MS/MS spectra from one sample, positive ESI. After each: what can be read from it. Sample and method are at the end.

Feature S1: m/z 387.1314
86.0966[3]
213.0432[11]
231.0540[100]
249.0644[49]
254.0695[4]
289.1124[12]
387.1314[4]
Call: Ranked ion formulas (unconfirmed): C15H23N4O6S+ (score 0.11, explains 91%). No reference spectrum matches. Eluted at 210 s.

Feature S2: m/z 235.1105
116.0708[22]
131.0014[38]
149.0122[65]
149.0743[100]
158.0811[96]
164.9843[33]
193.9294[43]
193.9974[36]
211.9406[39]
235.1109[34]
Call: C9H19N2O3S+; most likely C9H18N2O3S as [M+H]+. No structure assigned. A better scan would help confirm this. Estimated probability 0.88. Eluted at 184 s.
Ranked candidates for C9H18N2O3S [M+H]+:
CC(O)CC(=O)NCCC(=O)NCCS (in silico) (11%)
something else (89%)
Assigned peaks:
116.0708 C5H10NO2+
149.0743 C5H13N2OS+
158.0811 C7H12NO3+
235.1109 C9H19N2O3S+ (precursor)

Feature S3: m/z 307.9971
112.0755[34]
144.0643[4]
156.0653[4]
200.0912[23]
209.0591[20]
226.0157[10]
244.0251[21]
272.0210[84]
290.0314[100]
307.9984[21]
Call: Losses from the precursor: HCl to 272.0210. No confident formula. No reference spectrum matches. Eluted at 116 s.

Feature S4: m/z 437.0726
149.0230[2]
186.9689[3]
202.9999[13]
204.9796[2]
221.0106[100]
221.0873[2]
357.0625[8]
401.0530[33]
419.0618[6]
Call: Losses from the precursor: 2 H2O to 401.0530. Ranked ion formulas (unconfirmed): C14H24NaO10P2+ (score 0.37, explains 84%). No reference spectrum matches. Eluted at 92 s.

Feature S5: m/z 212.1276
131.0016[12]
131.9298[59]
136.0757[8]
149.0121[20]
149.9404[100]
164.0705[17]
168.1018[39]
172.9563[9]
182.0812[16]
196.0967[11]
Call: Ion formula probably C11H18NO3+. Another ion of the same compound would help confirm this. Much of the strong signal is not assigned to this ion. Eluted at 172 s.

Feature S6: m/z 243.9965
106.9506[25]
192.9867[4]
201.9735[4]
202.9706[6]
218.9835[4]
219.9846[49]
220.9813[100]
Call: Likely inorganic or metal-containing ion. Estimated probability 0.80. Eluted at 33 s.

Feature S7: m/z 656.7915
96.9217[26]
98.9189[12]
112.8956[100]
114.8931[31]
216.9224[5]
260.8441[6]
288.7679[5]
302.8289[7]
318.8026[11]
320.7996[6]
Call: Likely inorganic or metal-containing ion. Estimated probability 0.80. Eluted at 36 s.

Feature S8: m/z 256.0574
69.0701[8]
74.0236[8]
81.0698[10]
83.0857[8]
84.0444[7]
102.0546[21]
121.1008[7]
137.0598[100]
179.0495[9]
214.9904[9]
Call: C9H15KNO5+; most likely C9H15NO5 as [M+K]+. No structure assigned. Another ion of the same compound would help confirm this. Estimated probability 0.78. Eluted at 125 s.
Assigned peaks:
69.0701 C5H9+
74.0236 C2H4NO2+
81.0698 C6H9+
83.0857 C6H11+
84.0444 C4H6NO+
102.0546 C4H8NO2+
137.0598 C8H9O2+

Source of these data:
Source: Pan troglodytes
MS platform: Q Exactive
Extract: 50% methanol
Material: feces
Method: LC-MS/MS, Q Exactive, DDA
Title: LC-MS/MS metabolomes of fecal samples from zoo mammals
Keywords: Feces
Repository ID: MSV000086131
